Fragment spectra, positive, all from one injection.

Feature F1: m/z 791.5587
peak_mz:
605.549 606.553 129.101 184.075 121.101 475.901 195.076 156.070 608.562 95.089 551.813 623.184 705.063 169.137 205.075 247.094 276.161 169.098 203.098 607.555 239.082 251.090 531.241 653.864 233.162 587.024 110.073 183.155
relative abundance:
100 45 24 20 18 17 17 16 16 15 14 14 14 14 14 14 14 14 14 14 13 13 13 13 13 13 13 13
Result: Fragments with one fitting formula: 121.101 C9H13+. RT 476 s.

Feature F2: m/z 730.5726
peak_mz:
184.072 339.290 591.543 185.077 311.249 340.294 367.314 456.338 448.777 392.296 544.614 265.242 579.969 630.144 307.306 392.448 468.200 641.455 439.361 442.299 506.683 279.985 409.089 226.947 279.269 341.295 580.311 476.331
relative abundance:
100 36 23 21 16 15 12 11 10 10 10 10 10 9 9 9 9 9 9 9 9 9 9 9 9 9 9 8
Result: Best ion formula, uncertain: C41H81NO7P+. Likely class: Glycerophospholipids. (p = 0.81). RT 595 s.

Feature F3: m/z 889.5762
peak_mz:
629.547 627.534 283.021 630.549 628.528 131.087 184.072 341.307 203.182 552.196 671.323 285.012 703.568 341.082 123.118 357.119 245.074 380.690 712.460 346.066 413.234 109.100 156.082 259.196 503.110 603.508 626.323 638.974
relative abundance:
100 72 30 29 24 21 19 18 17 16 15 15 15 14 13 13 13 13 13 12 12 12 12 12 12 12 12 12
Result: Probably PI 38:3, C47H85O13P, as [M+H]+. RT 607 s.

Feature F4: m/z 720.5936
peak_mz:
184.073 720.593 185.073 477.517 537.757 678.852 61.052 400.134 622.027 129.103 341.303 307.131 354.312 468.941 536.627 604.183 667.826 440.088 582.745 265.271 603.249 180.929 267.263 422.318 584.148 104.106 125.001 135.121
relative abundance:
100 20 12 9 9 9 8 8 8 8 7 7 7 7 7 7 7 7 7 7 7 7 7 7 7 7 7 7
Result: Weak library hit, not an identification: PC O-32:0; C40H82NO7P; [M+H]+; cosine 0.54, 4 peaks. Fragments with one fitting formula: 129.103 C6H13N2O+, 104.106 C5H14NO+. RT 612 s.

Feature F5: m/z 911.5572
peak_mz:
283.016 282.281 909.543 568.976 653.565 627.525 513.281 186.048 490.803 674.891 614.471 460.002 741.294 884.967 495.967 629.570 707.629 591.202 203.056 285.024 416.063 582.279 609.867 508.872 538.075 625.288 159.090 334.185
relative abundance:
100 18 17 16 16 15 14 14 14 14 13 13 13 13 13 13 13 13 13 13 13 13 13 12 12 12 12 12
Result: Tentatively the lipid PI 38:3 (C47H85O13P, [M+Na]+). RT 627 s.

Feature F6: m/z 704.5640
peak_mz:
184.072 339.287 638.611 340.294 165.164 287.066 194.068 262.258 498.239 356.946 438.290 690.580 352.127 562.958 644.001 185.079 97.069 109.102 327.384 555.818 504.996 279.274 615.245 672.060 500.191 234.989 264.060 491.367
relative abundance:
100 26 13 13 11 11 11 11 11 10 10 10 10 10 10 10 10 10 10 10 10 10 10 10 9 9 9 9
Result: Fragments with one fitting formula: 165.164 C12H21+, 109.102 C8H13+. RT 627 s.

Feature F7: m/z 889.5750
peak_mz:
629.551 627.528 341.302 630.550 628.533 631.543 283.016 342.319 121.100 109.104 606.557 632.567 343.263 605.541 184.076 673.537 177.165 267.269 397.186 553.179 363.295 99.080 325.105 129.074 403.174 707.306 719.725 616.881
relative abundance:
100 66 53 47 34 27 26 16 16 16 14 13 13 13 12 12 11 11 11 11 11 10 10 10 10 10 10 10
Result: Probably PI 38:3, C47H85O13P, as [M+H]+. (p = 0.74). RT 634 s.

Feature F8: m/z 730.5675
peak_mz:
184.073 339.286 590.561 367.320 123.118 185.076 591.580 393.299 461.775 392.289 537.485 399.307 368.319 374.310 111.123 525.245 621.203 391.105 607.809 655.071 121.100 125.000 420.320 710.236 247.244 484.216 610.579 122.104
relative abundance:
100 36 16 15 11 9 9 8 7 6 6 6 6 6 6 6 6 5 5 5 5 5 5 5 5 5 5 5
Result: Best ion formula, uncertain: C41H81NO7P+. RT 639 s.

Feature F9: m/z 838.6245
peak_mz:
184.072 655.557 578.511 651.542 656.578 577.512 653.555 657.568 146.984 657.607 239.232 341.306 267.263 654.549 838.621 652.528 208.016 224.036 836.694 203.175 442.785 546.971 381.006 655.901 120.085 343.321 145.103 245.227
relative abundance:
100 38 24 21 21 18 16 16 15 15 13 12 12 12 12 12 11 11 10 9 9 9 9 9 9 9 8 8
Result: Not annotated. RT 648 s.

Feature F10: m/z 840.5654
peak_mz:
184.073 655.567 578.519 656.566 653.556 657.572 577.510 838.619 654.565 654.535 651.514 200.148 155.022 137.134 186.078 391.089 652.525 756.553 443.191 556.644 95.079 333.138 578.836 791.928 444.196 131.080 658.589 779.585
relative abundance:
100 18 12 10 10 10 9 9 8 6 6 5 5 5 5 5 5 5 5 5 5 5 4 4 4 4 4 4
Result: Best ion formula, uncertain: C46H83NO10P+. A better scan would help confirm this. (p = 0.87). RT 658 s.

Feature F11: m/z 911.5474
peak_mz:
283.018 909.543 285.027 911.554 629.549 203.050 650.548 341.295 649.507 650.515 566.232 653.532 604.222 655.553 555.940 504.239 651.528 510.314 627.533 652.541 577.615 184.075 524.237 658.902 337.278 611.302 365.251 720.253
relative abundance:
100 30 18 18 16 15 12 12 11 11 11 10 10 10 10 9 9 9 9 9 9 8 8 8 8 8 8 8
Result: Tentatively the lipid PI 38:4 (C47H83O13P, [M+Na]+). The selected precursor is its M+2 isotope peak. (p = 0.52). RT 664 s.

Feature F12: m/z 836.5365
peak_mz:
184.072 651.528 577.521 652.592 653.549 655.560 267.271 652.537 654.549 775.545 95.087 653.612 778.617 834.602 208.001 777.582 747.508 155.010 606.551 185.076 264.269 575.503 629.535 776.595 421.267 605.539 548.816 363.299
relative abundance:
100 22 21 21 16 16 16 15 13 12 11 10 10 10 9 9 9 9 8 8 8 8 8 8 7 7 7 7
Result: Tentatively the lipid PS 40:6 (C46H78NO10P, [M+H]+). (p = 0.57). RT 669 s.

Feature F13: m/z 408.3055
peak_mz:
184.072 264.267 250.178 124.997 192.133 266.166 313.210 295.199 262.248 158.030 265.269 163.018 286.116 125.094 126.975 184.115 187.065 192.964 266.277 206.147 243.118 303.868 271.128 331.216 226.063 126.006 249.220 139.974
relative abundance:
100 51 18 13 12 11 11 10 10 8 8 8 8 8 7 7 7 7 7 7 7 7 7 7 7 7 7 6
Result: Unknown. RT 677 s.

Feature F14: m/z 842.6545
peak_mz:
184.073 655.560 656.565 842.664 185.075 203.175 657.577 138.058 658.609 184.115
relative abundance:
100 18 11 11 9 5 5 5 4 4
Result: Ion C48H93NO8P+, likely [M+H]+ of C48H92NO8P; structure open. Likely class: Glycerophospholipids. A better scan would help confirm this. (p = 0.89). RT 690 s.

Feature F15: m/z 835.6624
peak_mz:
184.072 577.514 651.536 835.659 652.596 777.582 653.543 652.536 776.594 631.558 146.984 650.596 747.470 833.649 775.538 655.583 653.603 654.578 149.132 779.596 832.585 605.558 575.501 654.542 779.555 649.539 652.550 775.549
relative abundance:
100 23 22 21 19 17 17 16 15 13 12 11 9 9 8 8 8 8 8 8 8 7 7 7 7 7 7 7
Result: Tentatively the lipid SM 44:5;O2 (C49H91N2O6P, [M+H]+). (p = 0.57). RT 697 s.

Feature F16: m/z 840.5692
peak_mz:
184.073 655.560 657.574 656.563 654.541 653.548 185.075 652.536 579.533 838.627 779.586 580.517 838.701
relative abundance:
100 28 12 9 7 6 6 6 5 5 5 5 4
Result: Probably PS 40:4, C46H82NO10P, as [M+H]+. (p = 0.74). RT 701 s.

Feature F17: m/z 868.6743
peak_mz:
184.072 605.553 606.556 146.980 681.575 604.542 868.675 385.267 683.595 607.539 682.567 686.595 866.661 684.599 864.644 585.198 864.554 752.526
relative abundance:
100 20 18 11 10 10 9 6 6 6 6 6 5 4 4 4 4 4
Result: Probably PC 42:3, C50H94NO8P, as [M+H]+. (p = 0.74). RT 722 s.

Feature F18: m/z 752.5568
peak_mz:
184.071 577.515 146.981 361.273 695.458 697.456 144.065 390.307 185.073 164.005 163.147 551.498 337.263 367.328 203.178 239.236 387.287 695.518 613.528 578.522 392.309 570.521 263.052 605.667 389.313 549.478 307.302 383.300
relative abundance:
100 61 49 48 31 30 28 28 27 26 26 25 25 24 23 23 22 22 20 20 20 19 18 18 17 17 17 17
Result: Best ion formula, uncertain: C43H79NO7P+. RT 724 s.

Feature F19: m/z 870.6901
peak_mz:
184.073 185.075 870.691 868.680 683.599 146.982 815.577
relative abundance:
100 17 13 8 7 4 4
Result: Ion C50H97NO8P+, likely [M+H]+ of C50H96NO8P; structure open. Likely class: Glycerophospholipids. (p = 0.80). RT 741 s.

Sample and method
Species named by the depositors: Mus musculus
MS platform: maXis
Study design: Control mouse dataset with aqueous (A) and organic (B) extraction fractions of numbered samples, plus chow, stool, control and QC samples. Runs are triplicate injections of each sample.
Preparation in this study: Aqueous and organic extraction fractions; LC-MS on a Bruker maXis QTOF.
Dataset: Mouse dataset
